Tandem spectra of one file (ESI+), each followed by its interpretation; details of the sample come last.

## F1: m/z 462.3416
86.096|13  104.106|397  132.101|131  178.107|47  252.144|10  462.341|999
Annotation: Tentatively LDGCC 14:0, CCCCCCCCCCCCCC(=O)OCC(O)COC(OCC[N+](C)(C)C)C(=O)[O-] or a related isomer (C24H47NO7, [M+H]+). Confidence 0.63. Retention time: 8.6 min.
Possible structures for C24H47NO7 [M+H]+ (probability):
- 63% LDGCC 14:0, CCCCCCCCCCCCCC(=O)OCC(O)COC(OCC[N+](C)(C)C)C(=O)[O-]
- 37% none of these
Peak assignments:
- 462.341: C24H48NO7+ precursor
- 178.107: C7H16NO4+
- 132.101: C6H14NO2+
- 104.106: C5H14NO+

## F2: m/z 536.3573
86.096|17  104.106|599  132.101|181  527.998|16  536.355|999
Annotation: Formula candidates: C30H50NO7+, score 0.76. Top candidate: [M+H]+ of C30H49NO7. Assuming C30H50NO7+: fragments: 132.101 C6H14NO2+, 104.106 C5H14NO+. Retention time: 8.8 min.

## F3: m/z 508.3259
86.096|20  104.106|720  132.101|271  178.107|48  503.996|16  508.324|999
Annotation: [M+H]+ of C28H45NO7; probably CCC=CCC=CCC=CCC=CCC=CCC(=O)OCC(O)COC(OCC[N+](C)(C)C)C(=O)[O-] or a near isomer. Confidence 0.71. Retention time: 8.3 min.
Possible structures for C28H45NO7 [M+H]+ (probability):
- 71% CCC=CCC=CCC=CCC=CCC=CCC(=O)OCC(O)COC(OCC[N+](C)(C)C)C(=O)[O-]
- 29% none of these
Peak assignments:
- 508.324: C28H46NO7+ precursor
- 178.107: C7H16NO4+
- 132.101: C6H14NO2+
- 104.106: C5H14NO+

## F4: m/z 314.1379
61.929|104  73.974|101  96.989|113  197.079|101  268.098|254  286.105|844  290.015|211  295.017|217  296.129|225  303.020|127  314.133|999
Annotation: Ion formula C18H20NO4+; adduct and structure open. A better scan would help confirm this. Retention time: 8.5 min.

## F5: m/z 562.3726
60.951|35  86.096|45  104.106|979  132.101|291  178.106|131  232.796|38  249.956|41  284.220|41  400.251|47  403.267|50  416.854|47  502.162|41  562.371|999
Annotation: Tentatively LDGCC 22:6, CCC=CCC=CCC=CCC=CCC=CCC=CCCC(=O)OCC(O)COC(OCC[N+](C)(C)C)C(=O)[O-] or a related isomer (C32H51NO7, [M+H]+). Confidence 0.64. Retention time: 8.9 min.
Possible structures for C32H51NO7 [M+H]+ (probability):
- 64% LDGCC 22:6, CCC=CCC=CCC=CCC=CCC=CCC=CCCC(=O)OCC(O)COC(OCC[N+](C)(C)C)C(=O)[O-]
- 3% CCC=CCC=CCC=CCC=CCC=CCC=CCCC(=O)OC(CO)COC(OCC[N+](C)(C)C)C(=O)[O-] (in silico)
- 33% none of these
Peak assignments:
- 562.371: C32H52NO7+ precursor
- 403.267: C21H39O7+
- 284.220: C16H30NO3+
- 178.106: C7H16NO4+
- 132.101: C6H14NO2+
- 104.106: C5H14NO+
- 86.096: C5H12N+

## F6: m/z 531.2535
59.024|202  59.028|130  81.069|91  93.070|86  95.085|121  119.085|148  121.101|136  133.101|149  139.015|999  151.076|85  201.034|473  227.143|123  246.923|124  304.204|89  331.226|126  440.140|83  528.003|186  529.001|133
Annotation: By mass alone: 133.101 C10H13+, 121.101 C9H13+, 119.085 C9H11+, 95.085 C7H11+, 93.070 C7H9+, 81.069 C6H9+. Retention time: 8.3 min.

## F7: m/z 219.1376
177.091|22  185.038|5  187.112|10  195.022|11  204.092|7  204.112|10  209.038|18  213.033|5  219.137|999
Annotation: Ion formula C14H19O2+; adduct and structure open. A better scan would help confirm this. Retention time: 8.6 min.

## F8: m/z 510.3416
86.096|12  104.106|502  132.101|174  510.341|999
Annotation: [M+H]+ of C28H47NO7; probably LDGCC 18:4, CCC=CCC=CCC=CCC=CCCCCC(=O)OCC(O)COC(OCC[N+](C)(C)C)C(=O)[O-] or a near isomer. Likely class: Fatty Acyls. Confidence 0.78. Retention time: 8.6 min.
Possible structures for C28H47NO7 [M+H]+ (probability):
- 78% LDGCC 18:4, CCC=CCC=CCC=CCC=CCCCCC(=O)OCC(O)COC(OCC[N+](C)(C)C)C(=O)[O-]
- 22% none of these
Peak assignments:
- 510.341: C28H48NO7+ precursor
- 132.101: C6H14NO2+
- 104.106: C5H14NO+

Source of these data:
Source given for the study: environmental samples
Acquired on: LTQ Orbitrap Elite
Material: seawater dissolved organic matter
Method: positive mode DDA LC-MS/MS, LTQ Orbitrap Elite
Extract: PPL solid-phase extraction
Setting: coastal pier, diel sampling
Study: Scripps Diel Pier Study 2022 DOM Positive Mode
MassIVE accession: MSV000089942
